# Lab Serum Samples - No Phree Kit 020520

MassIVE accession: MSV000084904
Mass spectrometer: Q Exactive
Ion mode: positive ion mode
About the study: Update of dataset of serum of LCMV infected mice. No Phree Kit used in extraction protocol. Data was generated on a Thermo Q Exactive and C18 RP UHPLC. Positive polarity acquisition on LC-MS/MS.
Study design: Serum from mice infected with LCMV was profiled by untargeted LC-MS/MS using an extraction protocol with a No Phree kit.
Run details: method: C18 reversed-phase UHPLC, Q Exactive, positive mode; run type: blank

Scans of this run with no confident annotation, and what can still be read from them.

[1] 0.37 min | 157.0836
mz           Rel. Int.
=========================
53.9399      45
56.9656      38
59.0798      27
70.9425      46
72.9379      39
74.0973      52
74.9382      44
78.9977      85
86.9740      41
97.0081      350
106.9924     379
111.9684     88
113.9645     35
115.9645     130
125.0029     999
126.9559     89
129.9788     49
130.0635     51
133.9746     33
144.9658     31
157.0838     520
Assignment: Tentative composition C6H14NaO3+. This spectrum alone may not be enough to confirm it. Much of the strong signal is not assigned to this ion.

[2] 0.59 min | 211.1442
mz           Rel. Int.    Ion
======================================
70.0659      676          C4H8N+
79.0228      57
80.0623      61
84.9604      368
86.0973      305          C5H12N+
109.1149     77
183.1503     209          C10H19N2O+ loss of CO
183.9236     72
186.9665     155
187.9646     81
188.0152     81
211.1451     999          C11H19N2O2+ (precursor)
Assignment: Tentatively Cyclo(proline-leucine), CC(C)CC1NC(=O)C2CCCN2C1=O or a related isomer (C11H18N2O2, [M+H]+). Class: Carboxylic acids and derivatives. (p = 0.56).
Ranked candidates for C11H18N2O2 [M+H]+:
Cyclo(proline-leucine), CC(C)CC1NC(=O)C2CCCN2C1=O, p=0.56
CCCCC1NC(=O)C2CCCN2C1=O, p=0.06
not listed, p=0.38

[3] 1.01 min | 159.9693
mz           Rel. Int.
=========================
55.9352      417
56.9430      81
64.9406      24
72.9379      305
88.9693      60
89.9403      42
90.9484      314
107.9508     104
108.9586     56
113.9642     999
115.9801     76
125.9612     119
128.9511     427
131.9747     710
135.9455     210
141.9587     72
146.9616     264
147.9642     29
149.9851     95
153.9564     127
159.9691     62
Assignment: Likely inorganic or metal-containing ion. (p = 0.80)

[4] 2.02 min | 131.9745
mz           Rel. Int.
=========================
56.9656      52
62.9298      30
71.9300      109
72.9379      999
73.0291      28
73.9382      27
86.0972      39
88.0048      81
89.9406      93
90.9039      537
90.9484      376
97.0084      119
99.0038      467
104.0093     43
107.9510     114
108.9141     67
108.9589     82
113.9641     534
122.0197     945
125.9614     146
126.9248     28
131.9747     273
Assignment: Likely inorganic or metal-containing ion. (p = 0.80)

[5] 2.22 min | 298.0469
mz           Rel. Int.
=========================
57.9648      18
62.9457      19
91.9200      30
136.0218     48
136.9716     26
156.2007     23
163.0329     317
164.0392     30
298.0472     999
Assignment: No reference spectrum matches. Ranked ion formulas (unconfirmed): C15H12N3S2+, score 0.29.

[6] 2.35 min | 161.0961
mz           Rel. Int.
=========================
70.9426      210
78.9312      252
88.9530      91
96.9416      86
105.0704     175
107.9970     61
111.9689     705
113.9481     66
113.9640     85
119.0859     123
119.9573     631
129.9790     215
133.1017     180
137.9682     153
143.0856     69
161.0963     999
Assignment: Ion formula C11H13O+; adduct and structure open. Another ion of the same compound would help confirm this. Much of the strong signal is not assigned to this ion.

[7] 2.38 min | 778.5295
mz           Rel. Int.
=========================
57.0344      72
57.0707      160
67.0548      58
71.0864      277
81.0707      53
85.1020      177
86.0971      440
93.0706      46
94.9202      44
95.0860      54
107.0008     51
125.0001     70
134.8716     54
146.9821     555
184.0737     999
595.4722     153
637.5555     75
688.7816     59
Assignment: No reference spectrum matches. No formula scored well. Fragments with one fitting formula: 95.0860 C7H11+, 86.0971 C5H12N+, 85.1020 C6H13+, 81.0707 C6H9+, 71.0864 C5H11+, 67.0548 C5H7+, 57.0707 C4H9+.

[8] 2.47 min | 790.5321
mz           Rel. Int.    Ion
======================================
57.0707      35
67.0549      93           C5H7+
69.0707      64           C5H9+
71.0862      45           C5H11+
79.0549      41           C6H7+
81.0705      78           C6H9+
83.0863      37
86.0972      137          C5H12N+
91.0549      74           C7H7+
93.0704      99           C7H9+
95.0862      105          C7H11+
97.1018      45           C7H13+
119.0856     40
120.9667     133
121.1011     34
125.0003     37
131.0861     54           C10H11+
164.0091     122          C2H8NNaO4P+
184.0737     999
185.0774     160
186.0780     115
649.5201     117          C41H70NaO4+
Assignment: Tentative composition C43H78NNaO8P+. (p = 0.58)

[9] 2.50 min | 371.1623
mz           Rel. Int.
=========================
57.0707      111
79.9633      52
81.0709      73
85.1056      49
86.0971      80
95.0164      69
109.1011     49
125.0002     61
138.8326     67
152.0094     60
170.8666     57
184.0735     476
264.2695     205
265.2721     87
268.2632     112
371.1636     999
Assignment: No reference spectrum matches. No formula scored well. Fragments with one fitting formula: 86.0971 C5H12N+, 81.0709 C6H9+, 57.0707 C4H9+.

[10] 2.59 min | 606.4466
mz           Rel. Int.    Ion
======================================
60.0815      63           C3H10N+
78.8786      28
86.0971      229          C5H12N+
87.0905      32
104.1076     999          C5H14NO+
125.0005     33
184.0737     926          C5H15NO4P+
262.8648     32
361.3900     34
588.4372     67
606.4460     79           C32H65NO7P+ (precursor)
Assignment: Likely the lipid LPC 24:1 (C32H64NO7P, [M+H]+). (p = 0.76)

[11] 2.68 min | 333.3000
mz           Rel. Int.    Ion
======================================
57.0707      592          C4H9+
71.0862      534          C5H11+
73.0290      385          C3H5O2+
78.9294      214
85.1020      569          C6H13+
89.0603      999
109.1018     251          C8H13+
124.9302     193
151.0969     481          C6H15O4+
208.1391     220
Assignment: Tentatively 2-[2-(2-tridecoxyethoxy)ethoxy]ethanol, CCCCCCCCCCCCCOCCOCCOCCO or a related isomer (C19H40O4, [M+H]+). Class: Organooxygen compounds. (p = 0.52).
Ranked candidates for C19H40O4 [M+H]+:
2-[2-(2-tridecoxyethoxy)ethoxy]ethanol, CCCCCCCCCCCCCOCCOCCOCCO, p=0.36
2-[2-[2-(11-methyldodecoxy)ethoxy]ethoxy]ethanol, CC(C)CCCCCCCCCCOCCOCCOCCO, p=0.04
not listed, p=0.60

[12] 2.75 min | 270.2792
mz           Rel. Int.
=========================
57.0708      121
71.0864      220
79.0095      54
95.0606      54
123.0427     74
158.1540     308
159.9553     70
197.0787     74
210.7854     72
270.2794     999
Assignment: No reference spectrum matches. No formula scored well. Fragments with one fitting formula: 71.0864 C5H11+.

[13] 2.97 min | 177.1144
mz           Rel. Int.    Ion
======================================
68.0504      91           C4H6N+
82.0533      470
83.0567      49
83.0613      65           C4H7N2+ loss of C5H6N2
93.0458      75           C5H5N2+ loss of C4H8N2
94.0533      164          C5H6N2+•
95.0612      371          C5H7N2+ loss of C4H6N2
108.0691     93
109.0407     60
109.0769     60           C6H9N2+ loss of C3H4N2
110.0720     91           C5H8N3+ loss of C4H5N
120.0564     90           C6H6N3+ loss of C3H7N
122.0723     63           C6H8N3+ loss of C3H5N
134.0716     638          C7H8N3+ loss of C2H5N
135.0675     148          C6H7N4+ loss of C3H6
135.0795     999          C7H9N3+•
136.0881     311          C7H10N3+ loss of C2H3N
137.0828     111
137.0953     61
161.0826     151          C8H9N4+ loss of CH4
175.0982     201
177.1139     520          C9H13N4+ (precursor)
Assignment: Tentative composition C9H13N4+. Another ion of the same compound would help confirm this. (p = 0.74)

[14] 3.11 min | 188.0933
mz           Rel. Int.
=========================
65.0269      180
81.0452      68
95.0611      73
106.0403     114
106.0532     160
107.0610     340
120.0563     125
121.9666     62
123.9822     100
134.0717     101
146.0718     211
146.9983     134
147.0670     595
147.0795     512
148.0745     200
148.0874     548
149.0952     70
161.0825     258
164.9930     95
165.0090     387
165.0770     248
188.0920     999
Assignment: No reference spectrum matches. Ranked ion formulas (unconfirmed): C9H10N5+, score 0.85. If C9H10N5+: fragments: 161.0825 C8H9N4+, 148.0874 C8H10N3+, 147.0670 C7H7N4+, 146.0718 C8H8N3+, 134.0717 C7H8N3+, 120.0563 C6H6N3+, 107.0610 C6H7N2+, 106.0403 C5H4N3+, 95.0611 C5H7N2+, 81.0452 C4H5N2+. Losses from the precursor: HCN to 161.0825.

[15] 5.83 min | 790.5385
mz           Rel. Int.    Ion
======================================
57.0706      77           C4H9+
67.0549      35
71.0736      35
71.0863      85           C5H11+
79.0550      34
81.0706      37
85.1018      47           C6H13+
86.0970      232          C5H12N+
91.0546      29
93.0707      31
95.0860      49           C7H11+
109.1015     40           C8H13+
119.0856     30
120.9664     270
125.0000     50
146.9821     105          C2H5NaO4P+
164.0085     277          C2H8NNaO4P+
184.0736     999
185.0770     130
186.0780     98
649.5131     77
672.1807     29
Assignment: Tentative composition C43H78NNaO8P+. (p = 0.77)

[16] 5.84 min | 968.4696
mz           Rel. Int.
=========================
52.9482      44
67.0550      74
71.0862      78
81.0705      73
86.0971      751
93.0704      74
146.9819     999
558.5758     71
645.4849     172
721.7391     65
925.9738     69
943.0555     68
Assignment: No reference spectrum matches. No formula scored well. Fragments with one fitting formula: 93.0704 C7H9+, 86.0971 C5H12N+, 81.0705 C6H9+, 71.0862 C5H11+, 67.0550 C5H7+. Possible markers: 86.0971 (leucine or isoleucine immonium).

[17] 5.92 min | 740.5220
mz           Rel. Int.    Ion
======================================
57.0708      500          C4H9+
67.0549      346          C5H7+
69.0706      208          C5H9+
71.0863      356          C5H11+
79.0550      206          C6H7+
81.0706      379          C6H9+
83.0862      170          C6H11+
85.1021      348          C6H13+
91.0550      371          C7H7+
93.0706      211          C7H9+
95.0861      524          C7H11+
97.1019      146          C7H13+
105.0705     272          C8H9+
107.0863     160          C8H11+
109.1015     254          C8H13+
119.0858     286          C9H11+
133.1017     231          C10H13+
184.0738     175          C5H15NO4P+
313.2738     999
314.2782     138
599.5043     648
600.5044     262
Assignment: Ion formula C41H75NO8P+; adduct and structure open. Class: Glycerophospholipids. (p = 1.00)

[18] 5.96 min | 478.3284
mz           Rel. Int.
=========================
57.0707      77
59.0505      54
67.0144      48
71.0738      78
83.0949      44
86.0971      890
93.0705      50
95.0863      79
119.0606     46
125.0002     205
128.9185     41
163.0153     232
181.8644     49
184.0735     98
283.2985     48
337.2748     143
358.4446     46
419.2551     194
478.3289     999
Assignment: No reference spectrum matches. Ranked ion formulas (unconfirmed): C26H44N3O5+, score 0.20. Fragments with one fitting formula: 119.0606 C7H7N2+, 95.0863 C7H11+, 93.0705 C7H9+, 86.0971 C5H12N+, 57.0707 C4H9+.

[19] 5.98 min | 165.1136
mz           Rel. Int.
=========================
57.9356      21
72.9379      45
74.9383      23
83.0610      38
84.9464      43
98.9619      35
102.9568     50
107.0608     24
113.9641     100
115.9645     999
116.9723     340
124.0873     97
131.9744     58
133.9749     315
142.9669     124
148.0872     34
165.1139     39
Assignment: Tentative composition C8H13N4+. May be an in-source fragment. Much of the strong signal is not assigned to this ion.

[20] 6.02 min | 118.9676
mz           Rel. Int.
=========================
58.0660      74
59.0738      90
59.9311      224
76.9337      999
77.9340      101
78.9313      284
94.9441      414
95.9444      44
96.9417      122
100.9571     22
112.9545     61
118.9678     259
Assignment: Likely inorganic or metal-containing ion. (p = 0.80)

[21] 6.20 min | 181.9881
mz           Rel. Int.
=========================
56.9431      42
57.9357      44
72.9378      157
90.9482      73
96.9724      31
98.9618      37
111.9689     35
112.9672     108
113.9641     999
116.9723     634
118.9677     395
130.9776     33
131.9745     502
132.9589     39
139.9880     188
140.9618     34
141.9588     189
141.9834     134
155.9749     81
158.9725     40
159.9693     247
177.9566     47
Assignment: Likely inorganic or metal-containing ion. (p = 0.80)

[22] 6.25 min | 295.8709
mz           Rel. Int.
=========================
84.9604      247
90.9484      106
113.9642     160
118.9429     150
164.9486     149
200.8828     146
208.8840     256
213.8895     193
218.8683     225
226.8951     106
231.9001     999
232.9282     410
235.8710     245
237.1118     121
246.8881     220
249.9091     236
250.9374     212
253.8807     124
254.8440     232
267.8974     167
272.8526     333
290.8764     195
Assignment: Likely inorganic or metal-containing ion. (p = 0.65)
